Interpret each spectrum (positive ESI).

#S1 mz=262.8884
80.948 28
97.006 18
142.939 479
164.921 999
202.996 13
Reads as inorganic or metal-containing ion. Estimated probability 0.80. Retention time: 34.1 min. Energy setting: 27.5.

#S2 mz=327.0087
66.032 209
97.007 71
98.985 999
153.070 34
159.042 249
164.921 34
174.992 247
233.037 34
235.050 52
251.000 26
Best ion formula, uncertain: C9H19Cl3O4P+. Retention time: 34.1 min. Energy setting: 27.5.

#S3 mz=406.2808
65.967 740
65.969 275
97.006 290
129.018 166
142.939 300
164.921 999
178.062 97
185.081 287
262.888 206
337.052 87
Best ion formula, uncertain: C20H40NO7+. The call may need more than this one scan. Some main peaks are unassigned, so the spectrum may be mixed. Retention time: 34.1 min. Energy setting: 27.5.

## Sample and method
Organism: Homo sapiens
Instrument: Thermo Q Exactive Orbitrap
Strain: TERT-hWA
Time: day 0
Extract: hexane phase
Material: Adipocyte spheroids
Method: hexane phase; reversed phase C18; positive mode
Treatment: adipogenic differentiation cocktail
Data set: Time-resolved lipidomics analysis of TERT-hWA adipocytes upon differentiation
